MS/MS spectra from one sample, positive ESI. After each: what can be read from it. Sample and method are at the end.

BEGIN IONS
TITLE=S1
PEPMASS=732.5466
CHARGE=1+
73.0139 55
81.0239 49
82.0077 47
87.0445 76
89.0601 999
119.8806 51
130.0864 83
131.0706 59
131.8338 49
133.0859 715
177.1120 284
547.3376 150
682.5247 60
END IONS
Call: Tentatively CCCCCCCCCCCCOCCOCCOCCOCCOCCOCCOCCOCCOCCOCCOCCOCCO or a related isomer (C36H74O13, [M+NH4]+). Class: Organooxygen compounds. Elutes at 956 s.
Candidates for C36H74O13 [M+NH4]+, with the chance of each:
CCCCCCCCCCCCOCCOCCOCCOCCOCCOCCOCCOCCOCCOCCOCCOCCO 0.57
CCCCCCCCCCCCC(O)COCCOCCOCCOCCOCCOCCOCCOCCOCCOCCOCCO 0.03
not listed 0.40
Annotated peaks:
177.1120: C8H17O4+
133.0859: C6H13O3+
131.0706: C6H11O3+
89.0601: C4H9O2+
87.0445: C4H7O2+

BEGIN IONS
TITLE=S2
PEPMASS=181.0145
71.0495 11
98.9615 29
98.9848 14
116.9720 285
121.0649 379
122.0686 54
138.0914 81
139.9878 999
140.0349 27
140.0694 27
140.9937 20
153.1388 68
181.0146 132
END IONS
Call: Likely inorganic or metal-containing ion. Elutes at 956 s.

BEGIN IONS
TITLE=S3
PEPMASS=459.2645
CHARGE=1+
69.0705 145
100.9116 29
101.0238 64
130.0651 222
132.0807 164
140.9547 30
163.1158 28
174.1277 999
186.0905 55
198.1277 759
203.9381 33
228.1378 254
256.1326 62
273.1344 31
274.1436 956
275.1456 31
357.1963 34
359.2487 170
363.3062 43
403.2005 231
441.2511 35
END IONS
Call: C29H35N2O3+; most likely C29H34N2O3 as [M+H]+. No structure assigned. Elutes at 955 s.
Annotated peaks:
403.2005: C25H27N2O3+
359.2487: C25H31N2+
274.1436: C16H20NO3+
256.1326: C16H18NO2+
228.1378: C15H18NO+
198.1277: C14H16N+
186.0905: C12H12NO+
174.1277: C12H16N+
132.0807: C9H10N+
130.0651: C9H8N+
101.0238: C4H5O3+
69.0705: C5H9+

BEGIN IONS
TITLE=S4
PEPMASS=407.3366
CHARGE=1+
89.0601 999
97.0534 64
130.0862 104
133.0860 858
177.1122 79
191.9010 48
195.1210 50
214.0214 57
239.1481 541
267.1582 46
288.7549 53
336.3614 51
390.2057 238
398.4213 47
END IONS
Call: Tentatively Laureth-5, CCCCCCCCCCCCOCCOCCOCCOCCOCCO or a related isomer (C22H46O6, [M+H]+). Elutes at 976 s.
Candidates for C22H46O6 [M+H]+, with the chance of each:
Laureth-5, CCCCCCCCCCCCOCCOCCOCCOCCOCCO 0.70
CCCCCCCCC(C)CCOCCOCCOCCOCCOCCO 0.04
CCCCCCC(C)CCCCOCCOCCOCCOCCOCCO 0.03
not listed 0.23
Annotated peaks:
239.1481: C10H23O6+

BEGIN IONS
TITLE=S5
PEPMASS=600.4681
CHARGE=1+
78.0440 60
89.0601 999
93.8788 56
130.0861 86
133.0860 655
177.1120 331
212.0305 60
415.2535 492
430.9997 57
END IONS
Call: Likely Polidocanol, CCCCCCCCCCCCOCCOCCOCCOCCOCCOCCOCCOCCOCCO or a close isomer (C30H62O10, [M+NH4]+). Elutes at 975 s.
Candidates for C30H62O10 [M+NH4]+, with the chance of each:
Polidocanol, CCCCCCCCCCCCOCCOCCOCCOCCOCCOCCOCCOCCOCCO 0.71
not listed 0.29
Annotated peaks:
415.2535: C18H39O10+
177.1120: C8H17O4+
133.0860: C6H13O3+
89.0601: C4H9O2+

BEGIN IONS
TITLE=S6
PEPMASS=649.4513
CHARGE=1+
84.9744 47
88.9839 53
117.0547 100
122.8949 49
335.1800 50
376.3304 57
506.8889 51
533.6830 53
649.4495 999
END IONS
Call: Composition C32H66NaO11+; not identified further. This ion alone may not settle the call. Elutes at 964 s.

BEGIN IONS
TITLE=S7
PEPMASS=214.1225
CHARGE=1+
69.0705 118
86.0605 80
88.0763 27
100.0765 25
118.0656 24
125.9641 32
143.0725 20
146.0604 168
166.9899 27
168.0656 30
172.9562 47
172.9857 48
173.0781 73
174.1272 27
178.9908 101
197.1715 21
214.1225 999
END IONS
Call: C14H16NO+; most likely C14H15NO as [M+H]+. No structure assigned. Elutes at 963 s.
Candidates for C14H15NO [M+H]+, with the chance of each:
6-(3-methylbut-2-enyl)-1H-indole-3-carbaldehyde, CC(C)=CCc1ccc2c(C=O)c[nH]c2c1 0.07
1-(3-methylbut-2-enyl)indole-3-carbaldehyde, CC(C)=CCn1cc(C=O)c2ccccc21 0.05
2-(2-methyl-3-en-2-yl)-1H-indole-3-carbaldehyde, C=CC(C)(C)c1[nH]c2ccccc2c1C=O 0.04
not listed 0.84
Annotated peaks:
214.1225: precursor
146.0604: C9H8NO+
143.0725: C10H9N+•
118.0656: C8H8N+
100.0765: C5H10NO+
88.0763: C4H10NO+
86.0605: C4H8NO+
69.0705: C5H9+

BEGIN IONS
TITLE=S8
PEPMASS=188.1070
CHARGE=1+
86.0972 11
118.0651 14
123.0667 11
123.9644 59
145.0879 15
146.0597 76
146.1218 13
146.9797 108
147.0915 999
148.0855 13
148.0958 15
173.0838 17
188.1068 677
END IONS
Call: Composition C12H14NO+; not identified further. This ion alone may not settle the call. Much of the strong signal is not assigned to this ion. Elutes at 975 s.

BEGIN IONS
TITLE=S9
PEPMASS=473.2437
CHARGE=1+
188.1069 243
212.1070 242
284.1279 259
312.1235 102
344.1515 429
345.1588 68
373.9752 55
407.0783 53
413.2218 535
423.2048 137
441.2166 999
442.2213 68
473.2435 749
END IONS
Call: Best ion formula, uncertain: C29H33N2O4+. Elutes at 958 s.
Annotated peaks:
473.2435: precursor
441.2166: C28H29N2O3+
423.2048: C28H27N2O2+
413.2218: C27H29N2O2+
345.1588: C22H21N2O2+
344.1515: C22H20N2O2+•
312.1235: C18H18NO4+
284.1279: C17H18NO3+
212.1070: C14H14NO+
188.1069: C12H14NO+

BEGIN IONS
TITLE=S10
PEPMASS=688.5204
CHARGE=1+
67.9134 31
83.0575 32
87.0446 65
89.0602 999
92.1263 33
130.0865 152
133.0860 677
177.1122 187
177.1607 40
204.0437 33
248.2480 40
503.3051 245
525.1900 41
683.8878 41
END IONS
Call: C34H74NO12+; most likely C34H70O12 as [M+NH4]+. No structure assigned. Class: Organooxygen compounds. Elutes at 959 s.
Candidates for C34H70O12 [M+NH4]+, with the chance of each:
CCCCCCCCCCCCOCCOCCOCCOCCOCCOCCOCCOCCOCCOCCOCCO 0.36
CCCCCCCCCCC(C)OCCOCCOCCOCCOCCOCCOCCOCCOCCOCCOCCO (in silico) 0.04
not listed 0.60
Annotated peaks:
503.3051: C22H47O12+
177.1122: C8H17O4+
133.0860: C6H13O3+
89.0602: C4H9O2+
87.0446: C4H7O2+

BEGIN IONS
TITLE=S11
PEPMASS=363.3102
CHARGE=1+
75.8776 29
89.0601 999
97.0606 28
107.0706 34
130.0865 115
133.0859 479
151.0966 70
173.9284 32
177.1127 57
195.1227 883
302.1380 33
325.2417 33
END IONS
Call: Tentatively 3,6,9,12-Tetraoxatetracosan-1-ol, CCCCCCCCCCCCOCCOCCOCCOCCO or a related isomer (C20H42O5, [M+H]+). Elutes at 978 s.
Candidates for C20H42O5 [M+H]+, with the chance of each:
3,6,9,12-Tetraoxatetracosan-1-ol, CCCCCCCCCCCCOCCOCCOCCOCCO 0.50
2-[2-[2-(2-dodecan-2-yloxyethoxy)ethoxy]ethoxy]ethanol, CCCCCCCCCCC(C)OCCOCCOCCOCCO 0.08
not listed 0.42
Annotated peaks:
195.1227: C8H19O5+
151.0966: C6H15O4+

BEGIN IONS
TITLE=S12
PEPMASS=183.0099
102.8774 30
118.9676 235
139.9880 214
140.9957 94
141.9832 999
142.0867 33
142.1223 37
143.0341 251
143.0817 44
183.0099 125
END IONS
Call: Likely inorganic or metal-containing ion. Elutes at 975 s.

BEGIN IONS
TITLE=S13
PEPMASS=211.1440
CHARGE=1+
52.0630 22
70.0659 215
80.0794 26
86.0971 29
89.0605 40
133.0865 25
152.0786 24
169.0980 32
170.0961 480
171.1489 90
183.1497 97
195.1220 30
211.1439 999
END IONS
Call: Composition C11H19N2O2+; not identified further. Elutes at 966 s.

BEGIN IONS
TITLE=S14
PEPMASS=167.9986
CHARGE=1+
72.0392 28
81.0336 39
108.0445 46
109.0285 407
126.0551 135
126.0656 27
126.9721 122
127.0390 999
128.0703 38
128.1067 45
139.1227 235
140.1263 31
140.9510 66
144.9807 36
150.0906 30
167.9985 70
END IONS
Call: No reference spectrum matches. Formula: undetermined. Elutes at 963 s.

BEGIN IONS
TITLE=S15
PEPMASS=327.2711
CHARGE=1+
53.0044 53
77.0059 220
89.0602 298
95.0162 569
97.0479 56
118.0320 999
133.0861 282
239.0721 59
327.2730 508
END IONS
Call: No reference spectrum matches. Formula: undetermined. Small ions: 89.0602 C4H9O2+. Often a marker: 89.0602 (polyethylene glycol unit); isomers are possible. Elutes at 975 s.

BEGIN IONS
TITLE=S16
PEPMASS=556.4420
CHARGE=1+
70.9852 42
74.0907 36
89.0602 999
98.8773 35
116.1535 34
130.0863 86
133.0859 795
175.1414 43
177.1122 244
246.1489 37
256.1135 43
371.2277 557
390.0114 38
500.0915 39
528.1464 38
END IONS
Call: Likely Octaethylene glycol monododecyl ether, CCCCCCCCCCCCOCCOCCOCCOCCOCCOCCOCCOCCO or a close isomer (C28H58O9, [M+NH4]+). Elutes at 977 s.
Candidates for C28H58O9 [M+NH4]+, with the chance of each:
Octaethylene glycol monododecyl ether, CCCCCCCCCCCCOCCOCCOCCOCCOCCOCCOCCOCCO 0.74
not listed 0.26
Annotated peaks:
371.2277: C16H35O9+
177.1122: C8H17O4+
133.0859: C6H13O3+
89.0602: C4H9O2+

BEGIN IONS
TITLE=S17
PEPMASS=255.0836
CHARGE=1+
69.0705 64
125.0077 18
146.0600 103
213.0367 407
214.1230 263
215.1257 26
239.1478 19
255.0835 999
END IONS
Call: Likely 2-Isopropylthioxanthone, CC(C)c1ccc2sc3ccccc3c(=O)c2c1 (C16H14OS, [M+H]+). Elutes at 961 s.
Candidates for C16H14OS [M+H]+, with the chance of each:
2-Isopropylthioxanthone, CC(C)c1ccc2sc3ccccc3c(=O)c2c1 0.73
not listed 0.27
Annotated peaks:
255.0835: precursor
213.0367: C13H9OS+
69.0705: C5H9+

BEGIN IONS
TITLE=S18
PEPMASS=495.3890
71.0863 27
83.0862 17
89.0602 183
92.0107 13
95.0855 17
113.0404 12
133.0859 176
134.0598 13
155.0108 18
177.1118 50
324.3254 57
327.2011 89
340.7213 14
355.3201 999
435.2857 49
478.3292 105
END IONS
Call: Best ion formula, uncertain: C26H55O8+. Much of the strong signal is not assigned to this ion. Elutes at 971 s.

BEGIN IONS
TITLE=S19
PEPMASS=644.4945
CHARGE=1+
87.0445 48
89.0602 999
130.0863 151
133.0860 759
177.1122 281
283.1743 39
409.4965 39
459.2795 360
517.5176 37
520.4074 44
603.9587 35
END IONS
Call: C32H70NO11+; most likely C32H66O11 as [M+NH4]+. No structure assigned. Elutes at 962 s.
Candidates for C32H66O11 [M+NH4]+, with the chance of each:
CCCCCCCCCCCCOCCOCCOCCOCCOCCOCCOCCOCCOCCOCCO 0.37
CC(C)CC(C)CC(CC(C)C)OCCOCCOCCOCCOCCOCCOCCOCCOCCOCCO 0.06
CCCCCCCCCCC(C)OCCOCCOCCOCCOCCOCCOCCOCCOCCOCCO (in silico) 0.04
not listed 0.53
Annotated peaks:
459.2795: C20H43O11+
177.1122: C8H17O4+
133.0860: C6H13O3+
89.0602: C4H9O2+
87.0445: C4H7O2+

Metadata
Organisms in the study include: Maribacter ulvicola strain DSM 15366, Algoriphagus sp. PR1, Zobellia uliginosa, Labrenzia sp. 011
Study design: Marine bacteria were cultured in marine broth and extracted by solid-phase extraction with stepwise methanol elution (20, 50, 100%). The data are for metabolite profiling of the extracts, with no defined comparison.
This injection: extract: SPE with methanol steps (20, 50, 100%); medium: marine broth
Title: SPE extracts of four marine bacteria cultured in marine broth
